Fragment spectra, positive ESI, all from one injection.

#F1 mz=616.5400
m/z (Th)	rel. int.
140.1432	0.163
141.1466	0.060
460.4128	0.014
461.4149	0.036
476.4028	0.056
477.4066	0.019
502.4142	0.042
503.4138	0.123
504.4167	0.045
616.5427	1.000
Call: Likely inorganic or metal-containing ion. This scan alone may not settle the call. It comes off at 20.9 min.

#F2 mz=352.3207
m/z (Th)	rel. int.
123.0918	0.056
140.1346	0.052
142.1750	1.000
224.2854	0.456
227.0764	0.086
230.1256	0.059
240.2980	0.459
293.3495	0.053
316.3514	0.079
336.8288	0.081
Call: Composition C22H42NO2+; not identified further. This scan alone may not settle the call. Much of the strong signal is not assigned to this ion. It comes off at 21.6 min.

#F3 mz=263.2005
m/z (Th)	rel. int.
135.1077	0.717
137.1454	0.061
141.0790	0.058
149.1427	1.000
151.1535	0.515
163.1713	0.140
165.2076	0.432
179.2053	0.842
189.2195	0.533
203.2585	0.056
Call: Composition C17H27O2+; not identified further. This scan alone may not settle the call. Much of the strong signal is not assigned to this ion. It comes off at 20.0 min.

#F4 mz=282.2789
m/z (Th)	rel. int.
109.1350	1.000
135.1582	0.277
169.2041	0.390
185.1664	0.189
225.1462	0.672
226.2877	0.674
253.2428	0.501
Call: Composition C18H36NO+; not identified further. Much of the strong signal is not assigned to this ion. It comes off at 20.0 min.

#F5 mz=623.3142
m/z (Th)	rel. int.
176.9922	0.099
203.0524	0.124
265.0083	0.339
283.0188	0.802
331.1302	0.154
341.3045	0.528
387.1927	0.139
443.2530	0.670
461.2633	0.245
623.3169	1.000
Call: Probably LPI 18:0, C27H53O12P, as [M+Na]+. It comes off at 20.9 min.
Peaks:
176.9922 C3H7NaO5P+
203.0524 C6H12NaO6+
265.0083 C6H11NaO8P+
283.0188 C6H13NaO9P+
341.3045 C21H41O3+
443.2530 C21H41NaO6P+
461.2633 C21H43NaO7P+
623.3169 precursor

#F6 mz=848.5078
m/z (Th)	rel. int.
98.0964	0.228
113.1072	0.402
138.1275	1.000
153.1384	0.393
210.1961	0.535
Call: By mass alone: 153.1384 C9H17N2+, 138.1275 C9H16N+, 113.1072 C6H13N2+, 98.0964 C6H12N+. No confident formula. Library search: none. It comes off at 21.6 min.

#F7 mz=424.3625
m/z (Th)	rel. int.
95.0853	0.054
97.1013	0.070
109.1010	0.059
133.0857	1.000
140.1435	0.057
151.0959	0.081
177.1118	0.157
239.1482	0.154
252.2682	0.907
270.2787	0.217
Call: Likely Laureth-5, CCCCCCCCCCCCOCCOCCOCCOCCOCCO or a close isomer (C22H46O6, [M+NH4]+). Likely class: Organooxygen compounds. It comes off at 20.1 min.
Ranked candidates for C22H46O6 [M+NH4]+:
Laureth-5, CCCCCCCCCCCCOCCOCCOCCOCCOCCO: 0.74
none of these: 0.26
Peaks:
95.0853 C7H11+
97.1013 C7H13+
109.1010 C8H13+
151.0959 C6H15O4+
239.1482 C10H23O6+

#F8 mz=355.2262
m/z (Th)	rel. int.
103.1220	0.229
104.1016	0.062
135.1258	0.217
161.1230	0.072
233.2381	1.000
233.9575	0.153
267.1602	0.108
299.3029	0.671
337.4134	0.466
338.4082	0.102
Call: Composition C23H31O3+; not identified further. This scan alone may not settle the call. Much of the strong signal is not assigned to this ion. It comes off at 20.9 min.

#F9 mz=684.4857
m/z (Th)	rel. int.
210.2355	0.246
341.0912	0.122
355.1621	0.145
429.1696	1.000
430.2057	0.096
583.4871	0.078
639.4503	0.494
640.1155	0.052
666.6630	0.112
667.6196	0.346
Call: Likely siloxane background ion. This scan alone may not settle the call. It comes off at 20.5 min.

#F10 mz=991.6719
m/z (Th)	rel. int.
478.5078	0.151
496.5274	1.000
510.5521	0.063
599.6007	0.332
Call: Composition C48H101N2O14P2+; not identified further. This scan alone may not settle the call. Much of the strong signal is not assigned to this ion. It comes off at 19.9 min.

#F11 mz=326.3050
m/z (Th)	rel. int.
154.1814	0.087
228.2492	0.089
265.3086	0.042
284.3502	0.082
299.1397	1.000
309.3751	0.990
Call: Composition C20H40NO2+; not identified further. Much of the strong signal is not assigned to this ion. It comes off at 20.2 min.

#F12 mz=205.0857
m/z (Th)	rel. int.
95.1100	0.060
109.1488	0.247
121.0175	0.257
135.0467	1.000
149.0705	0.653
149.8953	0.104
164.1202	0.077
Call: Best ion formula, uncertain: C12H13O3+. Much of the strong signal is not assigned to this ion. It comes off at 20.8 min.

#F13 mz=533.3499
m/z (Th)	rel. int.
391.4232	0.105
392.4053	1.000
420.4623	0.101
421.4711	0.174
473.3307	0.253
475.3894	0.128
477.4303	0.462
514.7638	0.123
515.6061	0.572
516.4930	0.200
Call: Best ion formula, uncertain: C30H50N2O4P+. Another ion of the same compound would help confirm this. Much of the strong signal is not assigned to this ion. It comes off at 20.2 min.

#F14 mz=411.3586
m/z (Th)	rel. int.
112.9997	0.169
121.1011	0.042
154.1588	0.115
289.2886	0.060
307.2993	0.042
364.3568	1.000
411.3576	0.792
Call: By mass alone: 154.1588 C10H20N+. Ranked ion formulas (unconfirmed): C24H47N2O3+, score 0.18. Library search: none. It comes off at 20.6 min.

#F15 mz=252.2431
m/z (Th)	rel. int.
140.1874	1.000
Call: Composition C15H30N3+; not identified further. This scan alone may not settle the call. Much of the strong signal is not assigned to this ion. It comes off at 21.5 min.

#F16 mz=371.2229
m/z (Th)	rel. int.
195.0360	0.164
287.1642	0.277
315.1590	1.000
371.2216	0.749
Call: Best ion formula, uncertain: C23H31O4+. It comes off at 21.5 min.
Peaks:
287.1642 C18H23O3+
315.1590 C19H23O4+
371.2216 precursor

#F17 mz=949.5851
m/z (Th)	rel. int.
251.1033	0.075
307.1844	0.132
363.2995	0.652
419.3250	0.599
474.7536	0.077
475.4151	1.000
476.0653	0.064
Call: Best ion formula, uncertain: C56H87O8P2+. This scan alone may not settle the call. It comes off at 20.4 min.

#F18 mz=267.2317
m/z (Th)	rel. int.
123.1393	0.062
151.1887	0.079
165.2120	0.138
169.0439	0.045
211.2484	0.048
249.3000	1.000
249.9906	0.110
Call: Composition C17H31O2+; not identified further. This scan alone may not settle the call. Much of the strong signal is not assigned to this ion. It comes off at 20.8 min.

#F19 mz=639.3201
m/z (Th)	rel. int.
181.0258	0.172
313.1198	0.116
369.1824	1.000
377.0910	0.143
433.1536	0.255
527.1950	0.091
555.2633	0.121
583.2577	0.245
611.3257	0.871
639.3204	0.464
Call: Neutral losses: CO to 611.3257, C4H8 to 583.2577. Ranked ion formulas (unconfirmed): C33H53O8P2+, score 0.53. If right, neutral C33H52O8P2, [M+H]+. Assuming C33H53O8P2+: fragment formulas: 611.3257 C32H53O7P2+, 583.2577 C29H45O8P2+, 555.2633 C28H45O7P2+, 527.1950 C25H37O8P2+, 433.1536 C19H31O7P2+, 377.0910 C15H23O7P2+, 369.1824 C19H30O5P+, 313.1198 C15H22O5P+, 181.0258 C5H10O5P+. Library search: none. It comes off at 21.4 min.

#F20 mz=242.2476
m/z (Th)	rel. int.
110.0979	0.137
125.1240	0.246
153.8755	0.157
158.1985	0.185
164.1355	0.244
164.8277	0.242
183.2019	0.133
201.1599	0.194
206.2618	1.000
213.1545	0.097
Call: Best ion formula, uncertain: C15H32NO+. This scan alone may not settle the call. Much of the strong signal is not assigned to this ion. It comes off at 20.7 min.

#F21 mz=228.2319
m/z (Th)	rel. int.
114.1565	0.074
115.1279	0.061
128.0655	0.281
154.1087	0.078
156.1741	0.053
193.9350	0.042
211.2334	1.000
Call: Best ion formula, uncertain: C14H30NO+. This scan alone may not settle the call. Much of the strong signal is not assigned to this ion. It comes off at 20.6 min.

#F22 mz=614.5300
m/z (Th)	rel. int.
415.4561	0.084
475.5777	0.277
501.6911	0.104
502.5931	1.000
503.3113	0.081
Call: Likely inorganic or metal-containing ion. This scan alone may not settle the call. It comes off at 20.3 min.

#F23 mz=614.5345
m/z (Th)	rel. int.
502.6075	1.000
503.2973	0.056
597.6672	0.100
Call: Likely inorganic or metal-containing ion. This scan alone may not settle the call. It comes off at 21.3 min.

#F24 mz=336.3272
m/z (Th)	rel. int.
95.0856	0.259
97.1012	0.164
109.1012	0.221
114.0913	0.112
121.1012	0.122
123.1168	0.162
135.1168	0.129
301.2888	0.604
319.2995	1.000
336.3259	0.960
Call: A weak lead: FA 22:2 amide, C22H41NO, [M+H]+. It comes off at 21.5 min.
Peaks:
95.0856 C7H11+
97.1012 C7H13+
109.1012 C8H13+
114.0913 C6H12NO+
121.1012 C9H13+
123.1168 C9H15+
135.1168 C10H15+
301.2888 C22H37+
319.2995 C22H39O+
336.3259 precursor

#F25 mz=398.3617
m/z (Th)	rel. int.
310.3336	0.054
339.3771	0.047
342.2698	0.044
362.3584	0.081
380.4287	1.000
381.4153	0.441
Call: Composition C24H48NO3+; not identified further. This scan alone may not settle the call. Much of the strong signal is not assigned to this ion. It comes off at 21.4 min.

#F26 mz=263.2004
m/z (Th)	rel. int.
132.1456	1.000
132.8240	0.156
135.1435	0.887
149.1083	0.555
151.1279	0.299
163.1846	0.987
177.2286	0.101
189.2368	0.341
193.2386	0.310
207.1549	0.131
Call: Composition C17H27O2+; not identified further. This scan alone may not settle the call. Much of the strong signal is not assigned to this ion. It comes off at 21.1 min.

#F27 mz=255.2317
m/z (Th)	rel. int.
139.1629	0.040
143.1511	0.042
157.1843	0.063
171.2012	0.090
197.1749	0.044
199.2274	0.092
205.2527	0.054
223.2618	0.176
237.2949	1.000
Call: Best ion formula, uncertain: C16H31O2+. Much of the strong signal is not assigned to this ion. It comes off at 20.2 min.

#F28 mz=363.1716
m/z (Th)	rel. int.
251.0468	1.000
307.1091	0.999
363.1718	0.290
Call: Ion C20H28O4P+, likely [M+H]+ of C20H27O4P; structure open. Likely class: Organic phosphoric acids and derivatives. It comes off at 20.3 min.
Ranked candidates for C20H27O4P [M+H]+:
bis(4-tert-butylphenyl) hydrogen phosphate, CC(C)(C)c1ccc(OP(=O)(O)Oc2ccc(C(C)(C)C)cc2)cc1: 0.28
bis(2-tert-butylphenyl) hydrogen phosphate, CC(C)(C)c1ccccc1OP(=O)(O)Oc1ccccc1C(C)(C)C: 0.08
none of these: 0.64
Peaks:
251.0468 C12H12O4P+
307.1091 C16H20O4P+
363.1718 precursor

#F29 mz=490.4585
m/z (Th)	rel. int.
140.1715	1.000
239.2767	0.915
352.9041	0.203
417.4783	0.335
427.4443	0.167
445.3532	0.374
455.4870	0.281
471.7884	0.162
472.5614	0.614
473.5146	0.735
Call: Composition C28H56N7+; not identified further. This scan alone may not settle the call. Much of the strong signal is not assigned to this ion. It comes off at 21.3 min.

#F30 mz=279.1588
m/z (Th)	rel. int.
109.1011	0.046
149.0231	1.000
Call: [M+H]+ of C16H22O4; a weak lead is Dibutyl phthalate, CCCCOC(=O)c1ccccc1C(=O)OCCCC or something close to it. It comes off at 20.4 min.
Ranked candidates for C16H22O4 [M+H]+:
Dibutyl phthalate, CCCCOC(=O)c1ccccc1C(=O)OCCCC: 0.50
Diisobutyl phthalate, CC(C)COC(=O)c1ccccc1C(=O)OCC(C)C: 0.07
MEHP, CCCCC(CC)COC(=O)c1ccccc1C(=O)O: 0.05
none of these: 0.38
Peaks:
109.1011 C8H13+
149.0231 C8H5O3+

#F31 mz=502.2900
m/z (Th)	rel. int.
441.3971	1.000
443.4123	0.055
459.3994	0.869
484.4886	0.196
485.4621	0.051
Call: Composition C23H46NNaO7P+; not identified further. This scan alone may not settle the call. Much of the strong signal is not assigned to this ion. It comes off at 21.7 min.

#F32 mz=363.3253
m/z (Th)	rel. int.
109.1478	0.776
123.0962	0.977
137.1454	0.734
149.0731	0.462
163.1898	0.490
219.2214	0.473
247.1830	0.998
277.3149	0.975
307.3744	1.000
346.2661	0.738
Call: Best ion formula, uncertain: C24H43O2+. This scan alone may not settle the call. Much of the strong signal is not assigned to this ion. It comes off at 21.4 min.

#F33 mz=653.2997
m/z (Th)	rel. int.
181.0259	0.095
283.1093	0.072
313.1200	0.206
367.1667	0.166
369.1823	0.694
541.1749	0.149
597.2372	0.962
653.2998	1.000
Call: Best ion formula, uncertain: C33H51O9P2+. It comes off at 21.0 min.
Peaks:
181.0259 C5H10O5P+
283.1093 C14H20O4P+
313.1200 C15H22O5P+
367.1667 C19H28O5P+
369.1823 C19H30O5P+
541.1749 C25H35O9P2+
597.2372 C29H43O9P2+
653.2998 precursor

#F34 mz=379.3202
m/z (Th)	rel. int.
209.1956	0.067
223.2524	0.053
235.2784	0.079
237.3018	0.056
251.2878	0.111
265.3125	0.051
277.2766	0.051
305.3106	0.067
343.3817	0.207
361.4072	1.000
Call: Composition C24H43O3+; not identified further. This scan alone may not settle the call. Much of the strong signal is not assigned to this ion. It comes off at 20.2 min.

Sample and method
Organism: Homo sapiens
Mass spectrometer: LTQ Orbitrap Velos
Study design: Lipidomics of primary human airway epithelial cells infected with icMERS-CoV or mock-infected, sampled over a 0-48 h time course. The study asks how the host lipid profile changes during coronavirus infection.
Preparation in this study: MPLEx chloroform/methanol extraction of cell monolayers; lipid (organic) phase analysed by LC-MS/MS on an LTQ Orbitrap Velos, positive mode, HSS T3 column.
Material: primary human airway epithelial cells
Time: 48 h
Treatment: icMERS-CoV infection
Method: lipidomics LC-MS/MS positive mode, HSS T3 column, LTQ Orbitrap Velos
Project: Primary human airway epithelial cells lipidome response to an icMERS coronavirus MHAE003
